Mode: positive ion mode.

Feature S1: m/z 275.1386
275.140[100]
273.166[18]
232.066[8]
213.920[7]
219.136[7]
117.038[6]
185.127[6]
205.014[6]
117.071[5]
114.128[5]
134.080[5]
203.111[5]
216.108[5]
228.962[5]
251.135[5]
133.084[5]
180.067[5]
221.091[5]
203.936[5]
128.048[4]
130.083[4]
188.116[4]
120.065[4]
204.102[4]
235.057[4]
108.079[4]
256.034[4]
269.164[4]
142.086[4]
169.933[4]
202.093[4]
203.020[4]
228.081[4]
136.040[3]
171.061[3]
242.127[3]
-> Low-mass fragments fit 142.086 C7H12NO2+, 114.128 C7H16N+. RT = 0.7 min

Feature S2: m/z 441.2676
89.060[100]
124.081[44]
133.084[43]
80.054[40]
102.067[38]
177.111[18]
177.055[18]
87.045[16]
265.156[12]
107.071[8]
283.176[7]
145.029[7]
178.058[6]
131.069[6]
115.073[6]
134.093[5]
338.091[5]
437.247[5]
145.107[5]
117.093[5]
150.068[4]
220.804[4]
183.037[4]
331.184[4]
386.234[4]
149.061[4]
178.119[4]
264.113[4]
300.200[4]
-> Tentative composition C20H41O10+. RT = 2.8 min.
Assigned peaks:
177.111: C8H17O4+
145.029: C9H5O2+
107.071: C4H11O3+
89.060: C4H9O2+
87.045: C4H7O2+
Chance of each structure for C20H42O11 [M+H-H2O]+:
0.30 decaethylene glycol, OCCOCCOCCOCCOCCOCCOCCOCCOCCOCCO
0.70 other

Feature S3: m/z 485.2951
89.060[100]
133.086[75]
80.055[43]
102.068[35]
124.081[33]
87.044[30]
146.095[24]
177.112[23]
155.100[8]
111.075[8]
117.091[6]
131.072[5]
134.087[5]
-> Tentative composition C22H45O11+. RT = 2.8 min.
Assigned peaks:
177.112: C8H17O4+
133.086: C6H13O3+
117.091: C6H13O2+
89.060: C4H9O2+
87.044: C4H7O2+
Chance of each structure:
0.30 undecaethylene glycol, OCCOCCOCCOCCOCCOCCOCCOCCOCCOCCOCCO as [M+H-H2O]+
0.17 1,4,7,10,13,16,19,22,25,28,31-undecaoxacyclotritriacontane, C1COCCOCCOCCOCCOCCOCCOCCOCCOCCOCCO1 as [M+H]+
0.05 C=COCCOCCOCCOCCOCCOCCOCCOCCOCCOCCO as [M+H]+
0.48 other

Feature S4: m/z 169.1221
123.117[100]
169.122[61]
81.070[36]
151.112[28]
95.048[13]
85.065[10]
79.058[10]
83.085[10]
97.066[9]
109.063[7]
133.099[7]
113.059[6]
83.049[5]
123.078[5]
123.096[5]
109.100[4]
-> Ion C10H17O2+, likely [M+H]+ of C10H16O2; structure open. RT = 3.7 min.
Assigned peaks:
169.122: C10H17O2+ (precursor)
151.112: C10H15O+ (loss of H2O)
123.117: C9H15+ (loss of CH2O2)
113.059: C6H9O2+ (loss of C4H8)
95.048: C6H7O+ (loss of C4H10O)
85.065: C5H9O+ (loss of C5H8O)
83.085: C6H11+ (loss of C4H6O2)
83.049: C5H7O+ (loss of C5H10O)
81.070: C6H9+ (loss of C4H8O2)
Chance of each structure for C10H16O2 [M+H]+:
0.10 Chrysanthemic acid, CC(C)=CC1C(C(=O)O)C1(C)C
0.07 CC1COC(=O)C2C(C)CCC12
0.83 other

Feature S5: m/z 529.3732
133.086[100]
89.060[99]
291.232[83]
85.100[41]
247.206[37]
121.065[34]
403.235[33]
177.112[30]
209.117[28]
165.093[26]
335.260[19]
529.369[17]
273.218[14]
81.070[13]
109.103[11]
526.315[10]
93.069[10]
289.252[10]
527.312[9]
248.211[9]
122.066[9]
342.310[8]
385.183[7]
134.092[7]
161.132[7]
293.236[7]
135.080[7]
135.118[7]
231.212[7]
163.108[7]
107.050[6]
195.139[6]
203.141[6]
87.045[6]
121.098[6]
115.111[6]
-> Ion C29H53O8+, likely [M+H]+ of C29H52O8; structure open. RT = 4.6 min.
Assigned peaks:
529.369: C29H53O8+ (precursor)
291.232: C19H31O2+
289.252: C20H33O+
247.206: C17H27O+
209.117: C12H17O3+
161.132: C12H17+
135.080: C9H11O+
121.065: C8H9O+
115.111: C7H15O+
107.050: C7H7O+
93.069: C7H9+
85.100: C6H13+
81.070: C6H9+
Chance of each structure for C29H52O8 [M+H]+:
0.22 CCCCCCCCCc1ccc(OCCOCCOCCOCCOCCOCCOCCO)cc1
0.15 CCCCCCC(C)(C)c1ccc(OCCOCCOCCOCCOCCOCCOCCO)cc1
0.63 other

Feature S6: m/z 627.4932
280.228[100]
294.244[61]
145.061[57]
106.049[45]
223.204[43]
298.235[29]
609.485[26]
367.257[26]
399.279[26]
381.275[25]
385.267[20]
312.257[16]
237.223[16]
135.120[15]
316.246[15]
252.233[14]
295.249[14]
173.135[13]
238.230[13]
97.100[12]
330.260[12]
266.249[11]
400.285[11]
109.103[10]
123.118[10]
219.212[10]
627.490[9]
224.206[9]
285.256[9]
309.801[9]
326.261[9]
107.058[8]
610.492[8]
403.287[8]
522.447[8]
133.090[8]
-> Ion C35H67N2O7+, likely [M+H]+ of C35H66N2O7; structure open. Class: Carboxylic acids and derivatives. RT = 7.4 min.
Assigned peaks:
627.490: C35H67N2O7+ (precursor)
609.485: C35H65N2O6+ (loss of H2O)
385.267: C20H37N2O5+
381.275: C21H37N2O4+
367.257: C20H35N2O4+
312.257: C21H32N2+•
285.256: C21H33+
280.228: C17H30NO2+
266.249: C17H32NO+
252.233: C16H30NO+
223.204: C15H27O+
145.061: C5H9N2O3+
106.049: C3H8NO3+
97.100: C7H13+
Chance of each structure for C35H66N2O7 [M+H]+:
0.07 CCCCCCCCCCCCCCC(=O)OC(CCCCCCC)CCCCCCC(=O)NCC(=O)NC(CO)C(=O)O
0.03 NAGlySer 14:0/16:0, CCCCCCCCCCCCCC(=O)OC(CCCCCCCC)CCCCCCC(=O)NCC(=O)NC(CO)C(=O)O
0.03 CC(C)CCCCCCCCCCC(=O)OC(CCCCCCCCCCC(C)C)CC(=O)NCC(=O)NC(CO)C(=O)O (in silico)
0.87 other

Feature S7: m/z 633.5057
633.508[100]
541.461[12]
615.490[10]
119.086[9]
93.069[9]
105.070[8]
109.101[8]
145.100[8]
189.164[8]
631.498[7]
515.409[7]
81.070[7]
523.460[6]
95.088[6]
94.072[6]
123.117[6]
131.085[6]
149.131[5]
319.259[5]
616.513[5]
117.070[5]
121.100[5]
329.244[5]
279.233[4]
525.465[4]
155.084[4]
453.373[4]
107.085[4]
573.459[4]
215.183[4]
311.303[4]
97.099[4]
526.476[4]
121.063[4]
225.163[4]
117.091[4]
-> Tentative composition C39H69O6+. RT = 7.4 min

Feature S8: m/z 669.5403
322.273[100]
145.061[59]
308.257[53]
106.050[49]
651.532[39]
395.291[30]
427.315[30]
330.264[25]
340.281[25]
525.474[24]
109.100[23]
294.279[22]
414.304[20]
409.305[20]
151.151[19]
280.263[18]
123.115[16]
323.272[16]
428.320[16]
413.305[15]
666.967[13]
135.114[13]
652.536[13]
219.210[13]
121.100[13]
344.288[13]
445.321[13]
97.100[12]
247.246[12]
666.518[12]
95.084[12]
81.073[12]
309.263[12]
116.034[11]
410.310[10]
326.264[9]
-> Tentative composition C38H73N2O7+. RT = 8.2 min.
Assigned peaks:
651.532: C38H71N2O6+ (loss of H2O)
427.315: C23H43N2O5+
409.305: C23H41N2O4+
395.291: C22H39N2O4+
330.264: C18H36NO4+
323.272: C24H35+
322.273: C20H36NO2+
308.257: C19H34NO2+
294.279: C19H36NO+
280.263: C18H34NO+
219.210: C16H27+
145.061: C5H9N2O3+
116.034: C4H6NO3+
106.050: C3H8NO3+
97.100: C7H13+
95.084: C7H11+
Chance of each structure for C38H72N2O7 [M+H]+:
0.10 CCCCCCCCCCCCCCC(=O)OC(CCCCCCCCC)CCCCCCCC(=O)NCC(=O)NC(CO)C(=O)O
0.05 CCCCCCCCCCCCCCCC(=O)OC(CCCCCCCC)CCCCCCCC(=O)NCC(=O)NC(CO)C(=O)O
0.04 CC(C)CCCCCCCCCCCC(=O)OC(CCCCCCCCCCCC(C)C)CC(=O)NCCC(=O)NC(CO)C(=O)O
0.04 CC(C)CCCCCCCCCCCC(=O)OC(CCCCCCCCCCCC(C)C)CC(=O)NC(C)C(=O)NC(CO)C(=O)O
0.77 other

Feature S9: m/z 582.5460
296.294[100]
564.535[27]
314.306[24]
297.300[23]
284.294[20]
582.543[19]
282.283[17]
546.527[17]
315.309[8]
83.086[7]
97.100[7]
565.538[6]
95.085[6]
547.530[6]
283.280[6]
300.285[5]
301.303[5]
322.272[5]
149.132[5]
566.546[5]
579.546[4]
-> Probably Cer 36:1;O3, C36H71NO4, as [M+H]+. A better scan would help confirm this. RT = 8.9 min.
Assigned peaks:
582.543: C36H72NO4+ (precursor)
564.535: C36H70NO3+ (loss of H2O)
314.306: C19H40NO2+
296.294: C19H38NO+
284.294: C18H38NO+
149.132: C11H17+
95.085: C7H11+
83.086: C6H11+

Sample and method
Organism: Homo sapiens
Mass spectrometer: maXis
Sample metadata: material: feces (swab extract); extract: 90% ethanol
Dataset: AMG 500 09202016
